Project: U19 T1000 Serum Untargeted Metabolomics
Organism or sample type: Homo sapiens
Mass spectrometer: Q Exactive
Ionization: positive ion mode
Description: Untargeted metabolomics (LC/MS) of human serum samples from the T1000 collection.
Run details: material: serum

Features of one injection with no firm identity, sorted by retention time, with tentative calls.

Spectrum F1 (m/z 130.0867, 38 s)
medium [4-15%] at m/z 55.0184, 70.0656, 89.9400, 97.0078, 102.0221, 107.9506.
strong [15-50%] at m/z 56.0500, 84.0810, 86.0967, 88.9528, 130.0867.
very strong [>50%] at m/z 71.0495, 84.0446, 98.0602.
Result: Ion C6H12NO2+, likely [M+H]+ of C6H11NO2; structure open.
Peak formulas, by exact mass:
m/z 55.0184 C3H3O+
m/z 56.0500 C3H6N+
m/z 70.0656 C4H8N+
m/z 71.0495 C4H7O+
m/z 84.0446 C4H6NO+
m/z 84.0810 C5H10N+
m/z 86.0967 C5H12N+
m/z 98.0602 C5H8NO+
m/z 130.0867 C6H12NO2+ (precursor)

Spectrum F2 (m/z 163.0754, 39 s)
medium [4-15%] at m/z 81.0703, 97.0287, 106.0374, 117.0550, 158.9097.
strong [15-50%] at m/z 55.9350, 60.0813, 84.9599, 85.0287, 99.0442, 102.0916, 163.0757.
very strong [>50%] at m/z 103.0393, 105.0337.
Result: Tentatively Benzoylacetone, CC(=O)CC(=O)c1ccccc1 (C10H10O2, [M+H]+).
Peak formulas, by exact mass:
m/z 81.0703 C6H9+
m/z 85.0287 C4H5O2+
m/z 97.0287 C5H5O2+
m/z 99.0442 C5H7O2+
m/z 105.0337 C7H5O+
m/z 163.0757 C10H11O2+ (precursor)
Ranked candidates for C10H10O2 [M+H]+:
Benzoylacetone, CC(=O)CC(=O)c1ccccc1: 58%
none of these: 42%

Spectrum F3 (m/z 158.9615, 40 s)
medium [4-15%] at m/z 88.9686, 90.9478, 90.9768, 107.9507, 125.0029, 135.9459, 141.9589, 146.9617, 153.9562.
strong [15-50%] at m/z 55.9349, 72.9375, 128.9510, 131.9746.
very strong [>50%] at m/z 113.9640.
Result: Likely inorganic or metal-containing ion.

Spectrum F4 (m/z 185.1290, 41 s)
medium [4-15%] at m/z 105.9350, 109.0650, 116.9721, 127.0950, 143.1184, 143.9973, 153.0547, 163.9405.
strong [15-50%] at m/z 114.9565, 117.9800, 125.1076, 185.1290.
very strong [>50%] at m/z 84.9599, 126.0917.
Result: Ion C9H17N2O2+, likely [M+H]+ of C9H16N2O2; structure open. Some main peaks are unassigned, so the spectrum may be mixed.

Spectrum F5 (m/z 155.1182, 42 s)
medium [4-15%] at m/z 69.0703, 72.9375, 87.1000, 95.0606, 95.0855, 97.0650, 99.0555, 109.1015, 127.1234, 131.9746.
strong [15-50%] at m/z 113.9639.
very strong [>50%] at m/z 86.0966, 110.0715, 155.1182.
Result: Ion formula probably C8H15N2O+.
Peak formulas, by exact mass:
m/z 69.0703 C5H9+
m/z 86.0966 C5H12N+
m/z 95.0606 C5H7N2+
m/z 95.0855 C7H11+
m/z 97.0650 C6H9O+
m/z 99.0555 C4H7N2O+
m/z 127.1234 C7H15N2+
m/z 155.1182 C8H15N2O+ (precursor)
Ranked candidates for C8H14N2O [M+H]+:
2-methylidene-5-(2-methylpropyl)imidazolidin-4-one, C=C1NC(=O)C(CC(C)C)N1: 18%
none of these: 82%

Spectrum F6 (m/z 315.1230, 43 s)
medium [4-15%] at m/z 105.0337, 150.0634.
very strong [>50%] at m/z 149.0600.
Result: Tentatively Diethylene glycol dibenzoate, O=C(OCCOCCOC(=O)c1ccccc1)c1ccccc1 (C18H18O5, [M+H]+).
Peak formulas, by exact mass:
m/z 105.0337 C7H5O+
m/z 149.0600 C9H9O2+
Ranked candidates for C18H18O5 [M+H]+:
Diethylene glycol dibenzoate, O=C(OCCOCCOC(=O)c1ccccc1)c1ccccc1: 68%
none of these: 32%

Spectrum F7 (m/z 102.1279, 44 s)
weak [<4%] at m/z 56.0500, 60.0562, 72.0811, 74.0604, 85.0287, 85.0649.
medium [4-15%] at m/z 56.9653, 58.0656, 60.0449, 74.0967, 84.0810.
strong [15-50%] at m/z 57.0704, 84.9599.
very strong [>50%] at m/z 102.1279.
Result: Ion C6H16N+, likely [M+H]+ of C6H15N; structure open.

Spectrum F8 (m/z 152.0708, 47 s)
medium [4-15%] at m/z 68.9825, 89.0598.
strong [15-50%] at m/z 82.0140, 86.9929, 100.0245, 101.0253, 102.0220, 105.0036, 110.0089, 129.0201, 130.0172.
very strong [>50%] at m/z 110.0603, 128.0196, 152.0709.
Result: Ion formula C8H10NO2+; adduct and structure open. Some main peaks are unassigned, so the spectrum may be mixed.

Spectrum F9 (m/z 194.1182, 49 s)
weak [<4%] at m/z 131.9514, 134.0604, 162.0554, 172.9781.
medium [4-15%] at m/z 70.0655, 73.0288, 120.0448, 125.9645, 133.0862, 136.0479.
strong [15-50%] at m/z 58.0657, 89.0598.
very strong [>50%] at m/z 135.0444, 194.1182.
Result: Ion formula probably C11H16NO2+.
Peak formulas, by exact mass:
m/z 58.0657 C3H8N+
m/z 70.0655 C4H8N+
m/z 73.0288 C3H5O2+
m/z 120.0448 C7H6NO+
m/z 134.0604 C8H8NO+
m/z 135.0444 C8H7O2+
m/z 194.1182 C11H16NO2+ (precursor)
Ranked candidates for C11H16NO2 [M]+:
(3-carboxyphenyl)methyl-trimethylazanium, C[N+](C)(C)Cc1cccc(C(=O)O)c1: 39%
(4-carboxyphenyl)methyl-trimethylazanium, C[N+](C)(C)Cc1ccc(C(=O)O)cc1: 5%
none of these: 56%

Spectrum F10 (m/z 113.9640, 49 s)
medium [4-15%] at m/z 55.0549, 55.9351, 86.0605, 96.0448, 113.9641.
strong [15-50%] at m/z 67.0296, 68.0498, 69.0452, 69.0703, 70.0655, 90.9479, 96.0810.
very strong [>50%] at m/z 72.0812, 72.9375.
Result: Reads as iron adduct ion (FeC2H4NO+). This scan alone may not settle the call.

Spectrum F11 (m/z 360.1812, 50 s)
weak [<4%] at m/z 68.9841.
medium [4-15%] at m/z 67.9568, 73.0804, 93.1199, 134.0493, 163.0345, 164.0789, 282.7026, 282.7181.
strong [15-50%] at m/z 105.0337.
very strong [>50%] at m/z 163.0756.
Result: Tentatively Di(propylene glycol) dibenzoate, CC(COCC(C)OC(=O)c1ccccc1)OC(=O)c1ccccc1 (C20H22O5, [M+NH4]+). Likely class: Benzene and substituted derivatives. This scan alone may not settle the call.
Peak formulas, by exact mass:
m/z 105.0337 C7H5O+
m/z 163.0756 C10H11O2+
Ranked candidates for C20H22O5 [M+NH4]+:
Di(propylene glycol) dibenzoate, CC(COCC(C)OC(=O)c1ccccc1)OC(=O)c1ccccc1: 56%
2-(2-benzoyloxypropoxy)propyl benzoate, CC(COC(=O)c1ccccc1)OCC(C)OC(=O)c1ccccc1: 10%
2-(1-benzoyloxypropan-2-yloxy)propyl benzoate, CC(COC(=O)c1ccccc1)OC(C)COC(=O)c1ccccc1: 5%
3-(3-benzoyloxypropoxy)propyl benzoate, O=C(OCCCOCCCOC(=O)c1ccccc1)c1ccccc1: 4%
none of these: 25%

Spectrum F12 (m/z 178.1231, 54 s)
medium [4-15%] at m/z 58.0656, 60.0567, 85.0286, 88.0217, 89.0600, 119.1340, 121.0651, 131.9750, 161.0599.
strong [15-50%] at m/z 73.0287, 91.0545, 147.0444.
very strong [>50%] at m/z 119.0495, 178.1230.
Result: Ion formula probably C11H16NO+.

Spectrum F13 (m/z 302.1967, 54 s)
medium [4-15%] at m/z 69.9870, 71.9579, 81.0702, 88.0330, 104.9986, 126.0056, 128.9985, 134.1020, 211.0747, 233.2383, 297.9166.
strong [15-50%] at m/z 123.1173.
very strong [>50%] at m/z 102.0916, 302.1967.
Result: Ion C15H28NO5+, likely [M+H]+ of C15H27NO5; structure open. This scan alone may not settle the call.
Peak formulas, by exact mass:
m/z 81.0702 C6H9+
m/z 102.0916 C5H12NO+
m/z 123.1173 C9H15+
m/z 302.1967 C15H28NO5+ (precursor)
Ranked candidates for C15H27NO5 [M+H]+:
CC1(C)CC(OC(=O)CCC(=O)O)CC(C)(C)N1CCO: 39%
CCON1C(C)(C)CC(OC(=O)CCC(=O)O)CC1(C)C: 8%
CC(O)N1C(C)(C)CC(OC(=O)CCC(=O)O)CC1(C)C: 4%
none of these: 49%

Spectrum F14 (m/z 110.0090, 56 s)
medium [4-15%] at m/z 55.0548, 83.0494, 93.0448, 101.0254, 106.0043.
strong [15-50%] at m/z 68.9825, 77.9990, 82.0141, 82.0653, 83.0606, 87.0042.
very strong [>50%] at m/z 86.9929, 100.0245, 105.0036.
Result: Reads as magnesium adduct ion (MgC3H4NO2+).

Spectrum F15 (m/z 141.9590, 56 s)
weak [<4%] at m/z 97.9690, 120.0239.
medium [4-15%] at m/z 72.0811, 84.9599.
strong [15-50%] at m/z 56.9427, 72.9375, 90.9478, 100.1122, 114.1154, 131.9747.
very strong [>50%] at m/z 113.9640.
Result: Likely inorganic or metal-containing ion.

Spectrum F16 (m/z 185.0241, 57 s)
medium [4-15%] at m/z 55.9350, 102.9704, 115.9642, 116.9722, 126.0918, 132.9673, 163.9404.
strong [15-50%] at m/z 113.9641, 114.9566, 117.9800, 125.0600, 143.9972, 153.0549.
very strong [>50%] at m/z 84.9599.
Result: Likely inorganic or metal-containing ion. This scan alone may not settle the call.

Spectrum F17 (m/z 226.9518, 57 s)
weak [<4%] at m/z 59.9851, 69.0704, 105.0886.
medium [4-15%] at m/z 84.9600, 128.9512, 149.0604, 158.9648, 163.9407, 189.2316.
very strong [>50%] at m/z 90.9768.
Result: Likely inorganic or metal-containing ion.

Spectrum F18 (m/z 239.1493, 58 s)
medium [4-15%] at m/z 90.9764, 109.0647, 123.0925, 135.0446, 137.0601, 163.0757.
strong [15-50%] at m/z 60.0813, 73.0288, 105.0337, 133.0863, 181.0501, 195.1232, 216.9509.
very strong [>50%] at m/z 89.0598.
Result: Tentatively pentaethylene glycol, OCCOCCOCCOCCOCCO (C10H22O6, [M+H]+).
Peak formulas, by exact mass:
m/z 73.0288 C3H5O2+
m/z 89.0598 C4H9O2+
m/z 105.0337 C7H5O+
m/z 109.0647 C7H9O+
m/z 133.0863 C6H13O3+
m/z 137.0601 C8H9O2+
m/z 195.1232 C8H19O5+
Ranked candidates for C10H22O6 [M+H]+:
pentaethylene glycol, OCCOCCOCCOCCOCCO: 52%
none of these: 48%

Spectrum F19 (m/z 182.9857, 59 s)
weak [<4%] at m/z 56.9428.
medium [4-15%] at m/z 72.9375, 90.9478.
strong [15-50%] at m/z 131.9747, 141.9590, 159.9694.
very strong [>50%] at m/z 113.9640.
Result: Likely inorganic or metal-containing ion.

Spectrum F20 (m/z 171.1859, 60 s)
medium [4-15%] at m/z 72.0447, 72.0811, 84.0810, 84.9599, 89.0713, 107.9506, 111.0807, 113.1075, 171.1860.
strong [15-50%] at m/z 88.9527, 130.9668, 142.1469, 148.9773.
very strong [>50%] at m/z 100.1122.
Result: Ion C10H23N2+, likely [M+H]+ of C10H22N2; structure open.
Peak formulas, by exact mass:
m/z 72.0811 C4H10N+
m/z 84.0810 C5H10N+
m/z 100.1122 C6H14N+
m/z 113.1075 C6H13N2+
m/z 171.1860 C10H23N2+ (precursor)

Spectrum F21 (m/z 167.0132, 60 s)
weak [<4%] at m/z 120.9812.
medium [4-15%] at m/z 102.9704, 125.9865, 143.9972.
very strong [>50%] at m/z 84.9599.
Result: Likely inorganic or metal-containing ion.

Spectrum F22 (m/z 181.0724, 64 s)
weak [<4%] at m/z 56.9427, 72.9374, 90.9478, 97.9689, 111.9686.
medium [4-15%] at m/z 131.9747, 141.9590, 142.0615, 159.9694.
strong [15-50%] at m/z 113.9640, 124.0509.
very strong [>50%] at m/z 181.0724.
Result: Ion formula C7H9N4O2+; adduct and structure open.

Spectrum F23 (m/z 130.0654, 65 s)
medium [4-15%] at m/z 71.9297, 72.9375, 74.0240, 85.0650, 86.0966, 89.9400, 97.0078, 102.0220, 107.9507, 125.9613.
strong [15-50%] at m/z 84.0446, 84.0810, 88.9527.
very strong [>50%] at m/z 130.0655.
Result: Ion formula probably C9H8N+. May be an in-source fragment.

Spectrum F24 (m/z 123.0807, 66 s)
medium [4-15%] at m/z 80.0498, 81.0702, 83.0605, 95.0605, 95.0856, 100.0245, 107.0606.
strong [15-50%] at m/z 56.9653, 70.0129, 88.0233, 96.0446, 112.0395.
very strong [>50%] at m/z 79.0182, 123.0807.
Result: Ion C8H11O+, likely [M+H]+ of C8H10O; structure open.

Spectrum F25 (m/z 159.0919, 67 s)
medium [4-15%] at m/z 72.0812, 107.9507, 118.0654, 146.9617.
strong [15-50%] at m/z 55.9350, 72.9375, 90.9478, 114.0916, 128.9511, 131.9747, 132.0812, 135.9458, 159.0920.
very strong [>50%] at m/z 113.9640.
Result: Ion formula probably C10H11N2+. Some main peaks are unassigned, so the spectrum may be mixed.

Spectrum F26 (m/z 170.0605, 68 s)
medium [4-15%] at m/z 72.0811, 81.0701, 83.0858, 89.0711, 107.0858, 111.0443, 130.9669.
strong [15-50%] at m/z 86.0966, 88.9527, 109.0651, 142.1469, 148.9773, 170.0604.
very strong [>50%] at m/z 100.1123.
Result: Ion formula probably C11H8NO+. Another ion of the same compound would help confirm this. Some main peaks are unassigned, so the spectrum may be mixed.

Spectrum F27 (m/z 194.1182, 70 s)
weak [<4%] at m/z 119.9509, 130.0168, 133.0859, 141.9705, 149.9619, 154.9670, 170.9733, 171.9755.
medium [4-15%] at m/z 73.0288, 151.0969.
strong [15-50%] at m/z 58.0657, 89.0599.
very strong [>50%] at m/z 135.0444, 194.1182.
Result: Ion formula probably C11H16NO2+.
Peak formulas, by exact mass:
m/z 58.0657 C3H8N+
m/z 73.0288 C3H5O2+
m/z 135.0444 C8H7O2+
m/z 194.1182 C11H16NO2+ (precursor)
Ranked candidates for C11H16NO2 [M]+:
(3-carboxyphenyl)methyl-trimethylazanium, C[N+](C)(C)Cc1cccc(C(=O)O)c1: 40%
(4-carboxyphenyl)methyl-trimethylazanium, C[N+](C)(C)Cc1ccc(C(=O)O)cc1: 5%
none of these: 55%

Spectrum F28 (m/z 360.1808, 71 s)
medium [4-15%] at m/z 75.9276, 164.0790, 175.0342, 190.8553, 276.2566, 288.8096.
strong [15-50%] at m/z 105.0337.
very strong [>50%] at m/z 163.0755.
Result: Tentatively Di(propylene glycol) dibenzoate, CC(COCC(C)OC(=O)c1ccccc1)OC(=O)c1ccccc1 (C20H22O5, [M+NH4]+). Likely class: Benzene and substituted derivatives.
Peak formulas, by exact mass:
m/z 105.0337 C7H5O+
m/z 163.0755 C10H11O2+
Ranked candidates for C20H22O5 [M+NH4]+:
Di(propylene glycol) dibenzoate, CC(COCC(C)OC(=O)c1ccccc1)OC(=O)c1ccccc1: 54%
2-(2-benzoyloxypropoxy)propyl benzoate, CC(COC(=O)c1ccccc1)OCC(C)OC(=O)c1ccccc1: 14%
2-(1-benzoyloxypropan-2-yloxy)propyl benzoate, CC(COC(=O)c1ccccc1)OC(C)COC(=O)c1ccccc1: 6%
3-(3-benzoyloxypropoxy)propyl benzoate, O=C(OCCCOCCCOC(=O)c1ccccc1)c1ccccc1: 4%
none of these: 22%

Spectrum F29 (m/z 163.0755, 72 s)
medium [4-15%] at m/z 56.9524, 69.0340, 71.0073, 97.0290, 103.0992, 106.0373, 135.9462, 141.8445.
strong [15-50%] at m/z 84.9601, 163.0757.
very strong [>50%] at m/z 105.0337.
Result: Ion C10H11O2+, likely [M+H]+ of C10H10O2; structure open.
Peak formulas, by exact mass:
m/z 69.0340 C4H5O+
m/z 97.0290 C5H5O2+
m/z 105.0337 C7H5O+
m/z 163.0757 C10H11O2+ (precursor)
Ranked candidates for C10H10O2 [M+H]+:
3-methyl-2,4-benzodioxepine, CC1OC=c2ccccc2=CO1: 20%
Allyl benzoate, C=CCOC(=O)c1ccccc1: 11%
Benzoylacetone, CC(=O)CC(=O)c1ccccc1: 11%
none of these: 58%
